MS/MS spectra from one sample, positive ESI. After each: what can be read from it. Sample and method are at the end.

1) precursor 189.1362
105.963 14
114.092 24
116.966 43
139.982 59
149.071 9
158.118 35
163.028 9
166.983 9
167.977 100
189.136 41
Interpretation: Formula: undetermined. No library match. RT 1.6 min.

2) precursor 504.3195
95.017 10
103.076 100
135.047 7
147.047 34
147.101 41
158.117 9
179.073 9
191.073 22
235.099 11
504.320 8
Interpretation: Tentative composition C25H46NO9+. This spectrum alone may not be enough to confirm it. RT 2.8 min.
Peak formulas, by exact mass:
- 103.076 C5H11O2+
- 147.101 C7H15O3+
- 158.117 C8H16NO2+
- 504.320 C25H46NO9+ precursor

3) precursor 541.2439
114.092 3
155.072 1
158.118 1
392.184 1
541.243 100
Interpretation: Tentative composition C22H46KO10S+. Another ion of the same compound would help confirm this. RT 2.9 min.

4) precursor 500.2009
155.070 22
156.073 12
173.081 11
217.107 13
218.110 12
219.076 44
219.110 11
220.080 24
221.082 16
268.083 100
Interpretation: Formula: undetermined. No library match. RT 4.0 min.

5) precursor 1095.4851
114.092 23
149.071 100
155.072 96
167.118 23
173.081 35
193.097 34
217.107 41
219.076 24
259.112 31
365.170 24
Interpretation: Formula: undetermined. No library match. RT 4.9 min.

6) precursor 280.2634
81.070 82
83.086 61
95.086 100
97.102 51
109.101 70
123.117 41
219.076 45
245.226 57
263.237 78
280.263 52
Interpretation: Probably FA 18:2 amide, C18H33NO, as [M+H]+. RT 7.3 min.
Peak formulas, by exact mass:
- 81.070 C6H9+
- 83.086 C6H11+
- 95.086 C7H11+
- 97.102 C7H13+
- 109.101 C8H13+
- 123.117 C9H15+
- 245.226 C18H29+
- 263.237 C18H31O+
- 280.263 C18H34NO+ precursor

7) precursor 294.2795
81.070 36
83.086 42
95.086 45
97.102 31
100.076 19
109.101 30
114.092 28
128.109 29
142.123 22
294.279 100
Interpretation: Probably FA 18:2 amide of methylamine, C19H35NO, as [M+H]+. RT 7.5 min.
Peak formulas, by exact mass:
- 81.070 C6H9+
- 83.086 C6H11+
- 95.086 C7H11+
- 97.102 C7H13+
- 100.076 C5H10NO+
- 109.101 C8H13+
- 114.092 C6H12NO+
- 128.109 C7H14NO+
- 142.123 C8H16NO+
- 294.279 C19H36NO+ precursor

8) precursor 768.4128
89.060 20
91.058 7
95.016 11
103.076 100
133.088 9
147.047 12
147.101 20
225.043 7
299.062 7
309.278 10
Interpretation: Low-mass fragments fit 89.060 C4H9O2+. Commonly read as 89.060 (polyethylene glycol unit), though other structures fit. Formula: undetermined. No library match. RT 10.1 min.

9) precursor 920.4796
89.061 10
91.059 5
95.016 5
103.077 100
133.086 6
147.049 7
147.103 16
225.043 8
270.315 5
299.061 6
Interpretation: Low-mass fragments fit 103.077 C5H11O2+, 89.061 C4H9O2+. Formula: undetermined. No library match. RT 10.6 min.

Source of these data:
Sample origin: Homo sapiens
Instrument: Q Exactive
Preparation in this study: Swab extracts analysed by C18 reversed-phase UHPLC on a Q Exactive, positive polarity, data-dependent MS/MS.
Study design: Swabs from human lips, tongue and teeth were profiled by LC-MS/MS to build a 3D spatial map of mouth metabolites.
Material: mouth swab
Method: C18 RP-UHPLC, Q Exactive, positive mode
Title: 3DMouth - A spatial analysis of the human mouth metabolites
Tags: Human, Swab, Mouth, Teeth
Accession: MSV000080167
